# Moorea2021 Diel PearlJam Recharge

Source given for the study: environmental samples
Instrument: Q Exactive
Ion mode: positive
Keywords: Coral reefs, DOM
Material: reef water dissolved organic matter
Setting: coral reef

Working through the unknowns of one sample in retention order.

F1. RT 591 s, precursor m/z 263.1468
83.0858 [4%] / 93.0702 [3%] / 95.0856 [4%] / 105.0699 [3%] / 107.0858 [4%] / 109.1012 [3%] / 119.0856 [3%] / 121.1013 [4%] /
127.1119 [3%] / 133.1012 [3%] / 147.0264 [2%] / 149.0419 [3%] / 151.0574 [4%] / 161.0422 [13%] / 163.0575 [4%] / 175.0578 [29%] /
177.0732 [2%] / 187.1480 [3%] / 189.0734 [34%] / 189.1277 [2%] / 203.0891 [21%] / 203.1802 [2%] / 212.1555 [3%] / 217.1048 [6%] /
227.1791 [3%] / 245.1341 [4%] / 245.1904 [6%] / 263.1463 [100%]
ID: Precursor loses C2H6O to 217.1048. Likely formula C16H22OS ([M+H]+, ion C16H23OS+). Estimated probability 0.80.
Chance of each structure for C16H22OS [M+H]+: CC1(C)CCCC2(C)c3ccccc3S(=O)CC12 (in silico): 0.11; something else: 0.89

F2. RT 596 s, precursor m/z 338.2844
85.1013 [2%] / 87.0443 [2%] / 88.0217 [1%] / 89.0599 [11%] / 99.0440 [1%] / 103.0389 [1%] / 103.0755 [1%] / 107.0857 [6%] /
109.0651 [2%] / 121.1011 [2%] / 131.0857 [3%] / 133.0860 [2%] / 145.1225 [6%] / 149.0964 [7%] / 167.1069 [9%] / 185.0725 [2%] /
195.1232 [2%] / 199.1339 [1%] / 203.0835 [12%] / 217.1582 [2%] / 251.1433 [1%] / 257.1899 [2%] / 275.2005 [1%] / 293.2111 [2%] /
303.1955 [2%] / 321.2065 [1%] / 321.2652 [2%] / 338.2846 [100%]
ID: Small ions: 131.0857 C10H11+, 107.0857 C8H11+, 89.0599 C4H9O2+. Commonly read as 89.0599 (polyethylene glycol unit), though other structures fit. No formula scored well. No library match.

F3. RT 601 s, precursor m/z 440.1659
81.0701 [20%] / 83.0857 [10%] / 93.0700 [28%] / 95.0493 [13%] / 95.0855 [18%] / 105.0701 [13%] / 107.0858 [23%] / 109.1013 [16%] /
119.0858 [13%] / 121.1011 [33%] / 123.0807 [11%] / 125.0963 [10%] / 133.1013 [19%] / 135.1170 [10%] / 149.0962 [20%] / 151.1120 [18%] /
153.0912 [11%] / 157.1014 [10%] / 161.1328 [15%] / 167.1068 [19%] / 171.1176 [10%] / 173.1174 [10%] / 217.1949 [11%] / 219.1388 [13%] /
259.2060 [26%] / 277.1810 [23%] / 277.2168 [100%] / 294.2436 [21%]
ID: Tentative composition C22H31ClNO4S+. Estimated probability 0.53.

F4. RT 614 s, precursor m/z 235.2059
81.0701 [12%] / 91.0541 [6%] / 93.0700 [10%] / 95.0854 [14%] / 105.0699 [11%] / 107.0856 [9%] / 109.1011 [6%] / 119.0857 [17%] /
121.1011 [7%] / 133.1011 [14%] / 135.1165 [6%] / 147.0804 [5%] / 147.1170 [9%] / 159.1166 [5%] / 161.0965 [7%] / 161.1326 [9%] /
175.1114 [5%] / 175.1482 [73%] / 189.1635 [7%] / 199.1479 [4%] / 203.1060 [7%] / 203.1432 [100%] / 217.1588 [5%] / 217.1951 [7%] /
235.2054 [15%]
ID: The ion is C16H27O+. Estimated probability 0.92.

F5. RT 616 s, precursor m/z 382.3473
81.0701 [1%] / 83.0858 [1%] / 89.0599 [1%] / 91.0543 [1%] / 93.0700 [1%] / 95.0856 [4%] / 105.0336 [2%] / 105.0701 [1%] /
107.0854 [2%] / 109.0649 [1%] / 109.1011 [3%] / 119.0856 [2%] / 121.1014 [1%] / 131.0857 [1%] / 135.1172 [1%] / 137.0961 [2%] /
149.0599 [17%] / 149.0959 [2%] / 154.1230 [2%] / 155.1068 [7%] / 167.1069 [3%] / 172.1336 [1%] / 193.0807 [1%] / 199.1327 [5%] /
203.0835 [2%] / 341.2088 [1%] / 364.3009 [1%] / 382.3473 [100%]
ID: Small ions: 155.1068 C9H15O2+, 109.1011 C8H13+, 95.0856 C7H11+. No formula scored well. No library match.

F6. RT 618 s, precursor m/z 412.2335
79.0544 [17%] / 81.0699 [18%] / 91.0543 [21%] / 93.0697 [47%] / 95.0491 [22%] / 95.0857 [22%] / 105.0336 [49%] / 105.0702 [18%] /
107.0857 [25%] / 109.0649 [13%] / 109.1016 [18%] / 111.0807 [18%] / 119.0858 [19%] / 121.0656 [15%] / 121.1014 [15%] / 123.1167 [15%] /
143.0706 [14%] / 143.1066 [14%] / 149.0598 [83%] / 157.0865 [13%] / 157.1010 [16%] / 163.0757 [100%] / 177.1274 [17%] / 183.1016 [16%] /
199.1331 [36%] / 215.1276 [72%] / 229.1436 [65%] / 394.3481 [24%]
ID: Likely formula C21H30O7 ([M+NH4]+, ion C21H34NO7+). Estimated probability 0.78.

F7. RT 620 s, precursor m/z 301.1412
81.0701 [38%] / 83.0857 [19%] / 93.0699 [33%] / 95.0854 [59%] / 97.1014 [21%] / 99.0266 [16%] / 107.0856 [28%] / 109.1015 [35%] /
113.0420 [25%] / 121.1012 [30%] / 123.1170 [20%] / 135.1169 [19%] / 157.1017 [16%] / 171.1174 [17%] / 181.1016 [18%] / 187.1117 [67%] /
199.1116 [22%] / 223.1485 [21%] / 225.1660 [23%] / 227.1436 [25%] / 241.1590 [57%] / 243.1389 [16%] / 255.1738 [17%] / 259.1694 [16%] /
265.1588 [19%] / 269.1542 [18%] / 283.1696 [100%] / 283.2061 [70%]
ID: Likely formula C16H22O4 ([M+Na]+, ion C16H22NaO4+). Estimated probability 0.93.

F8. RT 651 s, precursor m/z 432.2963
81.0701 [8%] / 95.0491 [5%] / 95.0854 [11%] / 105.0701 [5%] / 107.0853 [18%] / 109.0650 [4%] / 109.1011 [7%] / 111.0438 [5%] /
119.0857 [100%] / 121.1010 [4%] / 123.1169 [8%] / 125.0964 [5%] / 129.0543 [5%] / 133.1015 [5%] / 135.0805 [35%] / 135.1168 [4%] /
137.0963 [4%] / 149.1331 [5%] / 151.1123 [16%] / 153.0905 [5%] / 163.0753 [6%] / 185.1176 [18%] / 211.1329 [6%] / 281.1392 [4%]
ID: Tentative composition C22H42NO7+. Estimated probability 0.72.

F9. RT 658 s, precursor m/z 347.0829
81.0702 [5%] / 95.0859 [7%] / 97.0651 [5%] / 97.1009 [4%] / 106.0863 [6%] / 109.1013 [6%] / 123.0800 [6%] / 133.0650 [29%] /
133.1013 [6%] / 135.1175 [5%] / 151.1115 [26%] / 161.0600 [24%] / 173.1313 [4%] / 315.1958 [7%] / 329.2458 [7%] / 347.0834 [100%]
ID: Small ions: 133.1013 C10H13+, 109.1013 C8H13+, 95.0859 C7H11+. Formula candidates: C11H15N4O9+, score 0.11. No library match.
